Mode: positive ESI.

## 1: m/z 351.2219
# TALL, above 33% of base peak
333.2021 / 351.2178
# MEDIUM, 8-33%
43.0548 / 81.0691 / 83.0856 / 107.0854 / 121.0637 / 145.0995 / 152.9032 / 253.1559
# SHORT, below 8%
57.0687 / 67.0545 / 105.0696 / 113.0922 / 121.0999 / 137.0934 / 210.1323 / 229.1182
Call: Small ions: 107.0854 C8H11+, 105.0696 C8H9+, 83.0856 C6H11+, 67.0545 C5H7+, 57.0687 C4H9+, 43.0548 C3H7+. Formula: undetermined. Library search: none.

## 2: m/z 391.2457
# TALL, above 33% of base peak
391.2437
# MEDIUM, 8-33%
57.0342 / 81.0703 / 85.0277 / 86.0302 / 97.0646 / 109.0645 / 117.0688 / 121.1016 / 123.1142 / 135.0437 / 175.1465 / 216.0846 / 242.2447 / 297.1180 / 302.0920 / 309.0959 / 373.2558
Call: Tentative composition C23H35O5+.

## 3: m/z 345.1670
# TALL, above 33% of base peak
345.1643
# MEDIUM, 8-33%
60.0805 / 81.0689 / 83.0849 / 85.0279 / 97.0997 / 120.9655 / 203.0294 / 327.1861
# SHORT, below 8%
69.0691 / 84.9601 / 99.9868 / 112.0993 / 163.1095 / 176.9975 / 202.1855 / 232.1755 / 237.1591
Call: Tentative composition C18H26NaO5+.

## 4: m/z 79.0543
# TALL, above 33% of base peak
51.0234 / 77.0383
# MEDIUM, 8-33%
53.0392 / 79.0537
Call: Tentative composition C6H7+.

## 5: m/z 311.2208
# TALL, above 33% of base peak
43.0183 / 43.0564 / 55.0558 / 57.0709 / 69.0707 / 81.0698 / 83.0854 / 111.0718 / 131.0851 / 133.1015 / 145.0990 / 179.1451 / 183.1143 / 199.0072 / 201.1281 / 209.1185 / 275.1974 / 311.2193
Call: Tentative composition C18H31O4+. Much of the strong signal is not assigned to this ion.

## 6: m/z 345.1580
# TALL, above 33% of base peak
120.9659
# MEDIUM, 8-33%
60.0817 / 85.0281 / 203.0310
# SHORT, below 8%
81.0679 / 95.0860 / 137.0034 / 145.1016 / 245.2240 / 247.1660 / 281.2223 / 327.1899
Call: Tentative composition C19H27ClNaO2+. Much of the strong signal is not assigned to this ion.

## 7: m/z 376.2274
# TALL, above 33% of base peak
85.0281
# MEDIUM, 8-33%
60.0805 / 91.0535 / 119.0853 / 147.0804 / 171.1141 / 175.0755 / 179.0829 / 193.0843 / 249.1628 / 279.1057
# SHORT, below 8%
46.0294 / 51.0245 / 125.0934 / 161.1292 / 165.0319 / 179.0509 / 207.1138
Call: Small ions: 119.0853 C9H11+, 85.0281 C4H5O2+, 60.0805 C3H10N+. Often a marker: 85.0281 (the acylcarnitine marker); isomers are possible. Formula: undetermined. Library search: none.

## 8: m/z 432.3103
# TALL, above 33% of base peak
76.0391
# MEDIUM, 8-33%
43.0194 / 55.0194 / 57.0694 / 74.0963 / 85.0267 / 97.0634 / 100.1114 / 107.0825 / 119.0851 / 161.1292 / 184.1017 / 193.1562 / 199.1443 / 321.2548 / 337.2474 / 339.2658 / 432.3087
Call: Tentative composition C26H42NO4+. Estimated probability 0.85.
Peak assignments: 432.3087 precursor | 339.2658 C24H35O+ (loss of C2H7NO3) | 321.2548 C24H33+ (loss of C2H9NO4) | 119.0851 C9H11+ | 100.1114 C6H14N+ | 97.0634 C6H9O+ | 76.0391 C2H6NO2+ | 74.0963 C4H12N+ | 57.0694 C4H9+

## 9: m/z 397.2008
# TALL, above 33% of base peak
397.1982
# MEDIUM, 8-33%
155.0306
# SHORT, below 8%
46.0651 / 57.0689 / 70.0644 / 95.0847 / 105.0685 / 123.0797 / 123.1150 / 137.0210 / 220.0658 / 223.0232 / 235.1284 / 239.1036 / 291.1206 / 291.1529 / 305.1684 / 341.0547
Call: Small ions: 70.0644 C4H8N+, 57.0689 C4H9+, 46.0651 C2H8N+. Often a marker: 70.0644 (proline immonium); isomers are possible. Formula: undetermined. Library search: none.

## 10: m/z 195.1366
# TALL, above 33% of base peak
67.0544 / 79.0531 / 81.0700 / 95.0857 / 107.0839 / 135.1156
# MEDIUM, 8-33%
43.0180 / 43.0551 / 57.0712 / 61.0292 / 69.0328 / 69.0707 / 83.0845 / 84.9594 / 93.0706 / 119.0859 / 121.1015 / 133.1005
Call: Ion C12H19O2+, likely [M+H]+ of C12H18O2; structure open. Estimated probability 0.78.
Peak assignments: 135.1156 C10H15+ (loss of C2H4O2) | 133.1005 C10H13+ (loss of C2H6O2) | 121.1015 C9H13+ (loss of C3H6O2) | 119.0859 C9H11+ (loss of C3H8O2) | 95.0857 C7H11+ (loss of C5H8O2) | 93.0706 C7H9+ (loss of C5H10O2) | 83.0845 C6H11+ (loss of C6H8O2) | 81.0700 C6H9+ (loss of C6H10O2) | 79.0531 C6H7+ (loss of C6H12O2) | 69.0707 C5H9+ (loss of C7H10O2) | 69.0328 C4H5O+ (loss of C8H14O) | 67.0544 C5H7+ (loss of C7H12O2) | 61.0292 C2H5O2+ (loss of C10H14) | 43.0551 C3H7+ (loss of C9H12O2) | 43.0180 C2H3O+ (loss of C10H16O)

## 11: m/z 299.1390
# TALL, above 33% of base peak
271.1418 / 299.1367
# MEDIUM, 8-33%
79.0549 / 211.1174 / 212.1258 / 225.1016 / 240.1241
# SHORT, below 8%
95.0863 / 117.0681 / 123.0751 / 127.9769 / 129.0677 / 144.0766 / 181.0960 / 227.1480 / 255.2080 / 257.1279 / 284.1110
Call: Tentative composition C17H19N2O3+. Estimated probability 0.59.
Peak assignments: 299.1367 precursor | 271.1418 C16H19N2O2+ (loss of CO) | 257.1279 C15H17N2O2+ (loss of C2H2O) | 225.1016 C14H13N2O+ (loss of C3H6O2) | 181.0960 C9H13N2O2+ (loss of C8H6O) | 123.0751 C3H11N2O3+ (loss of C14H8) | 95.0863 C7H11+ | 79.0549 C6H7+

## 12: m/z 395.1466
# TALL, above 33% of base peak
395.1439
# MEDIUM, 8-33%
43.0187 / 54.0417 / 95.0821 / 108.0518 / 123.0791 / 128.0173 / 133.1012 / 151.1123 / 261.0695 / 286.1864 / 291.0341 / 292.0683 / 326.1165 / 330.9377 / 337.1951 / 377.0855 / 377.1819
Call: Small ions: 151.1123 C10H15O+, 133.1012 C10H13+, 43.0187 C2H3O+. Formula: undetermined. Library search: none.

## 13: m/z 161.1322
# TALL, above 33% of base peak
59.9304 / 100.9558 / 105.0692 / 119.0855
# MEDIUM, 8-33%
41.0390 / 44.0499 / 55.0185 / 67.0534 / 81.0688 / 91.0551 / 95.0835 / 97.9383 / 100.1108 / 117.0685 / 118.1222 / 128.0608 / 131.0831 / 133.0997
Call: Tentative composition C12H17+. Estimated probability 0.55.
Peak assignments: 133.0997 C10H13+ (loss of C2H4) | 119.0855 C9H11+ (loss of C3H6) | 117.0685 C9H9+ (loss of C3H8) | 105.0692 C8H9+ (loss of C4H8) | 91.0551 C7H7+ (loss of C5H10) | 81.0688 C6H9+ (loss of C6H8) | 67.0534 C5H7+ (loss of C7H10) | 41.0390 C3H5+ (loss of C9H12)

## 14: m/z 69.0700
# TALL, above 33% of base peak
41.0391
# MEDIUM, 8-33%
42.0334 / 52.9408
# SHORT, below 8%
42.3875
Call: Tentative composition C5H9+. Estimated probability 0.88.
Peak assignments: 41.0391 C3H5+ (loss of C2H4)

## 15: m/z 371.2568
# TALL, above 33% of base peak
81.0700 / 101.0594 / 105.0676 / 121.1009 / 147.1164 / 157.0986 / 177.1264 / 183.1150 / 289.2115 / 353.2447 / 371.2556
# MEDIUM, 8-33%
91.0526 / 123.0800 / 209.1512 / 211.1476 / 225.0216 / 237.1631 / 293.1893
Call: Tentative composition C24H35O3+.

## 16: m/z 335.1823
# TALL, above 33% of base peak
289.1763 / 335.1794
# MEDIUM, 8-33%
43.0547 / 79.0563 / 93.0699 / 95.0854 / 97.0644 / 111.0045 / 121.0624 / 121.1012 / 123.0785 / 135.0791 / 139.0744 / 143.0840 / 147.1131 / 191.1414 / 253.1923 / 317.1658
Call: Precursor loses CH2O2 to 289.1763. Small ions: 121.1012 C9H13+, 95.0854 C7H11+, 93.0699 C7H9+, 43.0547 C3H7+. Formula candidates: C17H28NaO5+ (score 0.13, explains 82%). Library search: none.

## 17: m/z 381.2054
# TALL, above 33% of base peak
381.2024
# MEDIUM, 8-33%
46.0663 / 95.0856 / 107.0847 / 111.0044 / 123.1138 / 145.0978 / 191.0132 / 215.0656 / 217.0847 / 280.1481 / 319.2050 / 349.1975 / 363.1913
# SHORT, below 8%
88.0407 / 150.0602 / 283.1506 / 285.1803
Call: Tentative composition C24H29O4+.

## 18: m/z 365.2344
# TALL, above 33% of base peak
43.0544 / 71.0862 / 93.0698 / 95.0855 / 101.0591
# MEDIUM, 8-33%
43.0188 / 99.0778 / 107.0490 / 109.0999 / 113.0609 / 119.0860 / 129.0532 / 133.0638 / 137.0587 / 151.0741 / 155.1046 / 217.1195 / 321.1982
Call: Small ions: 119.0860 C9H11+, 95.0855 C7H11+, 93.0698 C7H9+, 71.0862 C5H11+, 43.0544 C3H7+, 43.0188 C2H3O+. Formula: undetermined. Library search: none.

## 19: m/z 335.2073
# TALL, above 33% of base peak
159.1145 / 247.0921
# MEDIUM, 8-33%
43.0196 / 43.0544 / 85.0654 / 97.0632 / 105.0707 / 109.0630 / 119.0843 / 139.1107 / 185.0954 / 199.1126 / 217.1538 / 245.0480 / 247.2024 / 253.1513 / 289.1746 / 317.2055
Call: Small ions: 105.0707 C8H9+, 85.0654 C5H9O+, 43.0544 C3H7+. Formula: undetermined. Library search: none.

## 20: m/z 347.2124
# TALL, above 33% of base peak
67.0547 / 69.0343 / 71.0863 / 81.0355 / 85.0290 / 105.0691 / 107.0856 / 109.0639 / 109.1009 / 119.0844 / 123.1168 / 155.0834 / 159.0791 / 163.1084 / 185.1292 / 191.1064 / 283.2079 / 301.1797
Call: Small ions: 123.1168 C9H15+, 109.1009 C8H13+, 107.0856 C8H11+, 85.0290 C4H5O2+, 71.0863 C5H11+, 69.0343 C4H5O+, 67.0547 C5H7+. Formula: undetermined. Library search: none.

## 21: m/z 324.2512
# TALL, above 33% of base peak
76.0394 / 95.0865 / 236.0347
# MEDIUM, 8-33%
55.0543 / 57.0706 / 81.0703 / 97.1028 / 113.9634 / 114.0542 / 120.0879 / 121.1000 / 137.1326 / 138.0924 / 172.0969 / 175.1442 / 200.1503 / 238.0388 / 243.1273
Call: Tentative composition C19H34NO3+. Estimated probability 0.80.
Peak assignments: 172.0969 C8H14NO3+ (loss of C11H20) | 137.1326 C10H17+ (loss of C9H17NO3) | 121.1000 C9H13+ | 114.0542 C5H8NO2+ | 95.0865 C7H11+ | 81.0703 C6H9+ | 76.0394 C2H6NO2+ | 57.0706 C4H9+ | 55.0543 C4H7+

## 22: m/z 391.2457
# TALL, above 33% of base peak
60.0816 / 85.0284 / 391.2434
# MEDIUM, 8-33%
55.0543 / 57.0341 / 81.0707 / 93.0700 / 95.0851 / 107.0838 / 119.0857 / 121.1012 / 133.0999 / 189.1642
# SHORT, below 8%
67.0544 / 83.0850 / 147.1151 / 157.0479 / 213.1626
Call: Small ions: 121.1012 C9H13+, 119.0857 C9H11+, 95.0851 C7H11+, 93.0700 C7H9+, 85.0284 C4H5O2+, 83.0850 C6H11+, 81.0707 C6H9+, 67.0544 C5H7+, 60.0816 C3H10N+, 57.0341 C3H5O+, 55.0543 C4H7+. Often a marker: 85.0284 (the acylcarnitine marker); isomers are possible. Formula: undetermined. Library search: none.

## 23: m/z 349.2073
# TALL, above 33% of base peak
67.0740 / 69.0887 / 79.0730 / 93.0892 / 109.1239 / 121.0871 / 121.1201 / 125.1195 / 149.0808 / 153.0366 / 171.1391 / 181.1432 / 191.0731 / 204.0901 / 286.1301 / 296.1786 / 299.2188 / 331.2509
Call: Formula: undetermined. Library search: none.

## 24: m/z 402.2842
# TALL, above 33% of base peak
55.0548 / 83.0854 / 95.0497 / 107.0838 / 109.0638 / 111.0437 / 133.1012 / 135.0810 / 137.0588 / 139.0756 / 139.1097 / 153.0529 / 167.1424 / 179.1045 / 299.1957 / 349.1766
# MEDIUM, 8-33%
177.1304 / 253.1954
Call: Tentative composition C21H40NO6+. Estimated probability 0.67.
Peak assignments: 253.1954 C19H25+ (loss of C2H15NO6) | 167.1424 C11H19O+ | 139.0756 C8H11O2+ | 137.0588 C8H9O2+ | 135.0810 C9H11O+ | 133.1012 C10H13+ | 111.0437 C6H7O2+ | 109.0638 C7H9O+ | 95.0497 C6H7O+ | 83.0854 C6H11+ | 55.0548 C4H7+

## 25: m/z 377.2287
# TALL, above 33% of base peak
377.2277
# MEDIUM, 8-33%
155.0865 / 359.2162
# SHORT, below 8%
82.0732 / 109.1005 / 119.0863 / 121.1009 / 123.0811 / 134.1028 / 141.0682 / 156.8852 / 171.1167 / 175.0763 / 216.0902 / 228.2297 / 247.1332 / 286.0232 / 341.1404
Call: Tentative composition C20H34NaO5+.

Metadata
Sample origin: Homo sapiens
Instrument: 6545 Q-TOF LC/MS
Project: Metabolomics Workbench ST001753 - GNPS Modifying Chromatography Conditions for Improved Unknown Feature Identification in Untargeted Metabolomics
Keywords: GNPS
Accession: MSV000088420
